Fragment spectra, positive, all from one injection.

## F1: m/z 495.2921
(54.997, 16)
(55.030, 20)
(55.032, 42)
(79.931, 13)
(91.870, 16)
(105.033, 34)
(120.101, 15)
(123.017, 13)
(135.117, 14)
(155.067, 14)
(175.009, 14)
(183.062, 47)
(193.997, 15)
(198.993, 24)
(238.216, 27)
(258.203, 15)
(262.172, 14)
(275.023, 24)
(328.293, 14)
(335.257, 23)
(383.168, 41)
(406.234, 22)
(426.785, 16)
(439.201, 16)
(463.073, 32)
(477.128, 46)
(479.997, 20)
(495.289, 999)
Ion formula probably C25H44NaO8+. It comes off at 629 s.

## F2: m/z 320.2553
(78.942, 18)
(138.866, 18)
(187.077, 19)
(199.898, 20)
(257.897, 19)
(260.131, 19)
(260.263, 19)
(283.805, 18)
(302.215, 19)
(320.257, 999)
The ion is C18H35NNaO2+. This ion alone may not settle the call. It comes off at 583 s.

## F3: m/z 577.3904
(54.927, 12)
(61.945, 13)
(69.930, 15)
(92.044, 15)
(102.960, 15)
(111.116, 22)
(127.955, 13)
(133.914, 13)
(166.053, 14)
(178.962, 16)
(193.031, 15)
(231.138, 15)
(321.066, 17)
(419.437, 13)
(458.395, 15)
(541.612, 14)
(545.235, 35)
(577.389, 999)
The ion is C28H58NaO10+. This ion alone may not settle the call. It comes off at 567 s.

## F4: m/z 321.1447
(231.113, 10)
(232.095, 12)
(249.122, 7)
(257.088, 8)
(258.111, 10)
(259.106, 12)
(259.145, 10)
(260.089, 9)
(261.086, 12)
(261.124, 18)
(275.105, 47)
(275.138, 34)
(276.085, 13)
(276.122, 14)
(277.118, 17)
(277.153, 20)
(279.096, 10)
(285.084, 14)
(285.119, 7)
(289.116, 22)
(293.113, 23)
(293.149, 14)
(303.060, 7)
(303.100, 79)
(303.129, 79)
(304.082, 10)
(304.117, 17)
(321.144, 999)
The ion is C16H21N2O5+. It comes off at 116 s.

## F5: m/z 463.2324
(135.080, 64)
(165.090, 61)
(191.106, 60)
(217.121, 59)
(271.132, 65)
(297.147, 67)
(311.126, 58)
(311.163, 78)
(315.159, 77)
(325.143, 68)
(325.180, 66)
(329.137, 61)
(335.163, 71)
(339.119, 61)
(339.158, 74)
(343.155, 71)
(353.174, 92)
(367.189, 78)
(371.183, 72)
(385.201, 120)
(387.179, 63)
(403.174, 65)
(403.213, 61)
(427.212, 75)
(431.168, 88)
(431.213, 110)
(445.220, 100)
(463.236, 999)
Ion formula probably C25H35O8+. Confidence 0.57. It comes off at 506 s.
Peak assignments: 135.080 C9H11O+; 165.090 C10H13O2+; 191.106 C12H15O2+; 217.121 C14H17O2+; 271.132 C17H19O3+ (C8H16O5 lost); 297.147 C19H21O3+ (C6H14O5 lost); 311.163 C20H23O3+ (C5H12O5 lost); 315.159 C19H23O4+ (C6H12O4 lost); 329.137 C19H21O5+ (C6H14O3 lost); 335.163 C22H23O3+ (C3H12O5 lost); 353.174 C22H25O4+ (C3H10O4 lost); 367.189 C23H27O4+ (C2H8O4 lost); 371.183 C22H27O5+ (C3H8O3 lost); 387.179 C22H27O6+ (C3H8O2 lost); 403.174 C22H27O7+ (C3H8O lost); 445.220 C25H33O7+ (H2O lost); 463.236 C25H35O8+ (precursor)

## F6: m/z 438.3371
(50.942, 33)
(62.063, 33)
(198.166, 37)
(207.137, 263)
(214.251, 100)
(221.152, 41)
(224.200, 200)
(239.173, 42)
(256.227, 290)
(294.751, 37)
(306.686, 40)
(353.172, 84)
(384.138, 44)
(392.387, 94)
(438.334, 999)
Formula candidates: C29H44NO2+ (51% of fragment height). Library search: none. It comes off at 692 s.

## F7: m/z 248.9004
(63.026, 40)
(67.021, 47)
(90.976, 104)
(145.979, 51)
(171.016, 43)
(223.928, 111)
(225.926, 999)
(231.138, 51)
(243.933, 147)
Likely inorganic or metal-containing ion. Confidence 0.65. It comes off at 33 s.

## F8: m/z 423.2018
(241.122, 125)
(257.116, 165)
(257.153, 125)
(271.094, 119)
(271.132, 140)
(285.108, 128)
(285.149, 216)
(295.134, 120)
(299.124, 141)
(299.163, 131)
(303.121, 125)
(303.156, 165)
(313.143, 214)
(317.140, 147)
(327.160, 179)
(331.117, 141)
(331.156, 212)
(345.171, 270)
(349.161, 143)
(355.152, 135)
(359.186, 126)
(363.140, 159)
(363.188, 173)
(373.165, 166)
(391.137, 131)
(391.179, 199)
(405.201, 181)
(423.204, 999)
Ion formula probably C22H31O8+. This ion alone may not settle the call. It comes off at 437 s.

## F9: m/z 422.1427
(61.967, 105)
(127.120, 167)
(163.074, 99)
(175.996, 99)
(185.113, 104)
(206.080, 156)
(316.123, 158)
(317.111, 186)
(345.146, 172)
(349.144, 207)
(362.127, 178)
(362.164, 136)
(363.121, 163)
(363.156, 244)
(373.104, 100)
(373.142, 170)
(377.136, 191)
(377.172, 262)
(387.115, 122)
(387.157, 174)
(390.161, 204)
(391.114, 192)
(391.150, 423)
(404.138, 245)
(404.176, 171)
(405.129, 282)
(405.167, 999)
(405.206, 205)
No formula scored well. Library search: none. It comes off at 182 s.

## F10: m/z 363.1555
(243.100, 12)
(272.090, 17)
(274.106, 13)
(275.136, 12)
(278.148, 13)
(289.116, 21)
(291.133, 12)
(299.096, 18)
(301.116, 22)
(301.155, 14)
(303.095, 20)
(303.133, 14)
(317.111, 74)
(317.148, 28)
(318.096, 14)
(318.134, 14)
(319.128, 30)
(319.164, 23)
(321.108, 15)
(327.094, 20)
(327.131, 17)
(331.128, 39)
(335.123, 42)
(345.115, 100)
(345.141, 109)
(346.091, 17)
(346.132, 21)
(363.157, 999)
Precursor loses C2H4 to 335.123, CH4O to 331.128, CO2 to 319.164, C3H9NO2 to 272.090. No formula scored well. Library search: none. It comes off at 123 s.

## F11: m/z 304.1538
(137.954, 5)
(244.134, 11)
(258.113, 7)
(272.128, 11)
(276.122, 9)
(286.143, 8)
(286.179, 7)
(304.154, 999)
The ion is C17H22NO4+. It comes off at 43 s.

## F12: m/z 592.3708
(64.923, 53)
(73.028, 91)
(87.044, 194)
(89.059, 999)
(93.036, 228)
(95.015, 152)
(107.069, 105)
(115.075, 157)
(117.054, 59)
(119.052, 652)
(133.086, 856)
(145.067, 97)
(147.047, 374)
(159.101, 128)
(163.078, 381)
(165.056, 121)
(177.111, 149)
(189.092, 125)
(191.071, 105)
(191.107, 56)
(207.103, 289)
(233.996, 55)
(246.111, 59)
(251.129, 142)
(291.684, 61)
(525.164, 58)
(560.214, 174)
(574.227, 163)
Small ions: 159.101 C8H15O3+, 133.086 C6H13O3+, 117.054 C5H9O3+, 115.075 C6H11O2+, 107.069 C4H11O3+, 89.059 C4H9O2+, 87.044 C4H7O2+, 73.028 C3H5O2+. Possible markers: 133.086 (polyethylene glycol unit), 89.059 (polyethylene glycol unit). No formula scored well. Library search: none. It comes off at 331 s.

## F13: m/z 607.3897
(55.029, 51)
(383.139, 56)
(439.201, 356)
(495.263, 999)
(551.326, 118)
Likely formula C38H55O4P ([M+H]+, ion C38H56O4P+). Confidence 0.88. It comes off at 757 s.
Chance of each structure for C38H55O4P [M+H]+: CC(C)(C)c1ccc(OP(=O)(Oc2ccc(C(C)(C)C)cc2C(C)(C)C)Oc2ccc(C(C)(C)C)cc2C(C)(C)C)cc1 (in silico): 0.16; (2-tert-butylphenyl) bis(2,4-ditert-butylphenyl) phosphate, CC(C)(C)c1ccc(OP(=O)(Oc2ccccc2C(C)(C)C)Oc2ccc(C(C)(C)C)cc2C(C)(C)C)c(C(C)(C)C)c1: 0.04; other: 0.80
Peak assignments: 383.139 C22H24O4P+; 439.201 C26H32O4P+ (C12H24 lost); 495.263 C30H40O4P+ (C8H16 lost); 551.326 C34H48O4P+ (C4H8 lost)

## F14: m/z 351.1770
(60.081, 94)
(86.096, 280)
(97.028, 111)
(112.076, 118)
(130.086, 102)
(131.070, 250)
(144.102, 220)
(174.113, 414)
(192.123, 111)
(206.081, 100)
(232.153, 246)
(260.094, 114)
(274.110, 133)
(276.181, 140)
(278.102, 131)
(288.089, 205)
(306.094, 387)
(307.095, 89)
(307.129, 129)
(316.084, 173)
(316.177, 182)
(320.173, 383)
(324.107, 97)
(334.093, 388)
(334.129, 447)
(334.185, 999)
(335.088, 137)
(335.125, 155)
Small ions: 144.102 C7H14NO2+, 131.070 C6H11O3+, 112.076 C6H10NO+, 97.028 C5H5O2+, 86.096 C5H12N+, 60.081 C3H10N+. Possible markers: 86.096 (leucine or isoleucine immonium). No formula scored well. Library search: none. It comes off at 53 s.

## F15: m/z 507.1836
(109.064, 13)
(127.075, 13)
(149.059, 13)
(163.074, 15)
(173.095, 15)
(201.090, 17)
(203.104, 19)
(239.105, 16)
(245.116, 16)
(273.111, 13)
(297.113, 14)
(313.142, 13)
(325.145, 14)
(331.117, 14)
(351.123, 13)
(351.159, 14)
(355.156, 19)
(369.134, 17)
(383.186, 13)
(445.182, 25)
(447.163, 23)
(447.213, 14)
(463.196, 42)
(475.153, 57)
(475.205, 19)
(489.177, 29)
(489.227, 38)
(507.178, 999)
Small ions: 127.075 C7H11O2+, 109.064 C7H9O+. No formula scored well. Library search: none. It comes off at 373 s.

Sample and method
Source given for the study: environmental samples
MS platform: Q Exactive
Study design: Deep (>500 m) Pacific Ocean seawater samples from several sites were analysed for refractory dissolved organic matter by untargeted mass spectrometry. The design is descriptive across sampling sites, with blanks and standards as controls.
Run details: setting: Eastern Tropical North Pacific, deep water (>500 m); material: deep seawater dissolved organic matter
Study: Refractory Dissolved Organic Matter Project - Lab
